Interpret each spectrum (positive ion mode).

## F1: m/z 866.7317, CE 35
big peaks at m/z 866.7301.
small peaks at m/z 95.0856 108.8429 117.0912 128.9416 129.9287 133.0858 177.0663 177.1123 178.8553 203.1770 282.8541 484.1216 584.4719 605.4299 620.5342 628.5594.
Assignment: The ion is C54H98NaO6+. The selected precursor is its M+1 isotope peak. The spectrum may be mixed. Observed at 12.3 min.

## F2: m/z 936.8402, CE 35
big peaks at m/z 589.5555 [C39H73O3+].
mid-size peaks at m/z 95.0854 [C7H11+] 105.0699 [C8H9+] 114.9474 133.0858 163.9815 210.9205 286.9397 483.3389 587.5421 635.6438 637.5605.
Assignment: The ion is C61H110NO5+. Likely class: Glycerolipids. This scan alone may not settle the call. Observed at 13.0 min.

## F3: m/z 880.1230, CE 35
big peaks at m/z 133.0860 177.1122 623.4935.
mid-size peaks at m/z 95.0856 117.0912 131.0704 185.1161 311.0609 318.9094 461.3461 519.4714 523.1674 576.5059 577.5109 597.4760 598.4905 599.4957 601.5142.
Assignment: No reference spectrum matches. Formula: undetermined. Small ions: 131.0704 C6H11O3+, 117.0912 C6H13O2+, 95.0856 C7H11+. Observed at 12.1 min.

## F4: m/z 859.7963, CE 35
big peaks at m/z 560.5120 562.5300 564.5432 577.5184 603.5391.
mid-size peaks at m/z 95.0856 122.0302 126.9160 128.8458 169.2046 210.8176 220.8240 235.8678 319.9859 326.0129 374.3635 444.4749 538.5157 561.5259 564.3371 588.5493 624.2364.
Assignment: Ion formula probably C55H104NO5+. The selected precursor is its M+1 isotope peak. Observed at 12.9 min.

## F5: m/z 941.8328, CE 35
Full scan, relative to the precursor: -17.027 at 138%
big peaks at m/z 575.5042 [C37H67O4+] 577.5200 [C37H69O4+] 601.5203 [C39H69O4+].
mid-size peaks at m/z 95.0856 [C7H11+] 111.0918 [C6H11N2+] 119.0101 155.9598 227.1679 [C16H21N+•] 394.4637.
Assignment: Ion formula probably C59H109N2O6+. Another ion of the same compound would help confirm this. Observed at 12.5 min.

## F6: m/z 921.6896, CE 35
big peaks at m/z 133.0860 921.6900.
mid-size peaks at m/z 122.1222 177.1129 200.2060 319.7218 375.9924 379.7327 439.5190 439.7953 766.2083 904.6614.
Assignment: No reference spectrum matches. Formula: undetermined. Neutral losses: NH3 to 904.6614. Observed at 12.9 min.

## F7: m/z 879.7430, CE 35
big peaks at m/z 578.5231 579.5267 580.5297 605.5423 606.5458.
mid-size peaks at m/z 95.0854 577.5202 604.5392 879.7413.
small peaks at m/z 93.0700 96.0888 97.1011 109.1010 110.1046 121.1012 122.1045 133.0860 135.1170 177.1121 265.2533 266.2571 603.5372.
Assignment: The ion is C55H100NaO6+. This scan alone may not settle the call. Observed at 12.8 min.

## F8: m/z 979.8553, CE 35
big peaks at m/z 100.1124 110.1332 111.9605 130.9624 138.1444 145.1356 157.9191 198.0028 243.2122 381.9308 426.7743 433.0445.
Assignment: Ion formula probably C63H112NO6+. The selected precursor is its M+1 isotope peak. Observed at 12.2 min.

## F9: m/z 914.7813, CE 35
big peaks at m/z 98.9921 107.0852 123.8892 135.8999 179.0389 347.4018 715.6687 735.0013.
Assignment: The ion is C57H104NO7+. This scan alone may not settle the call. Much of the strong signal is not assigned to this ion. Observed at 13.3 min.

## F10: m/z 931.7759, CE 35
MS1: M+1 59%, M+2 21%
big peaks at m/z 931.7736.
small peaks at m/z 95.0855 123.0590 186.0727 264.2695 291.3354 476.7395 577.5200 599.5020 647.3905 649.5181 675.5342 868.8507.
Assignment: The ion is C59H104NaO6+. This scan alone may not settle the call. Observed at 12.7 min.

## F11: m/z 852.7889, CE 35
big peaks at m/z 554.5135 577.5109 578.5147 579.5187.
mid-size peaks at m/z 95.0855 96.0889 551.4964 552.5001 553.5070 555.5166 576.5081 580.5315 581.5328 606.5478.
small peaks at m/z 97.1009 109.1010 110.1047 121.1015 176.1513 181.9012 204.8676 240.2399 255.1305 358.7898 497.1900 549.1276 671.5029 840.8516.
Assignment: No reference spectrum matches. Formula: undetermined. Small ions: 121.1015 C9H13+, 109.1010 C8H13+, 97.1009 C7H13+, 95.0855 C7H11+. Observed at 12.5 min.

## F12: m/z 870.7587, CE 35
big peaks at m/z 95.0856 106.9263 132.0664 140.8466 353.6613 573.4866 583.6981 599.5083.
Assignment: Ion formula probably C55H100NO6+. Observed at 13.3 min.

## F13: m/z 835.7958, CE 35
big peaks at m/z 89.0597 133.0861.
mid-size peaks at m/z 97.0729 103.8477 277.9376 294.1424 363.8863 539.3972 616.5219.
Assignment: Ion formula probably C53H104NO5+. The spectrum may be mixed. Observed at 12.7 min.

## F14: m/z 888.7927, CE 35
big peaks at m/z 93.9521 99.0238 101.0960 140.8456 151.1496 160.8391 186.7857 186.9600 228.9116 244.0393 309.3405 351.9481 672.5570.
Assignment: Ion formula probably C56H104NO6+. The selected precursor is its M+2 isotope peak. Observed at 12.5 min.

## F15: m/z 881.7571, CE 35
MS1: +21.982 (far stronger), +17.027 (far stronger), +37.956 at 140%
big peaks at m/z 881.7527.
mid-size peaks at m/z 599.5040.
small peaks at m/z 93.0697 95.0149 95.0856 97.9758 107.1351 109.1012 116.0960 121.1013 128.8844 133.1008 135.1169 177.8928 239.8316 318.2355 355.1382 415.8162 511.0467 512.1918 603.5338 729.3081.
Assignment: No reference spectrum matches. Formula: undetermined. Small ions: 135.1169 C10H15+, 121.1013 C9H13+, 109.1012 C8H13+, 95.0856 C7H11+, 93.0697 C7H9+. Observed at 12.1 min.

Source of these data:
Source: Homo sapiens
Instrument: Obitrap ID-X Tribrid
Run details: method: reversed-phase C18, positive ESI, lipidomics; clinical group: deceased body donor; decomposition stage: Fresh; material: tibial bone; time: 2-10 days (fresh, pre-placement)
Title: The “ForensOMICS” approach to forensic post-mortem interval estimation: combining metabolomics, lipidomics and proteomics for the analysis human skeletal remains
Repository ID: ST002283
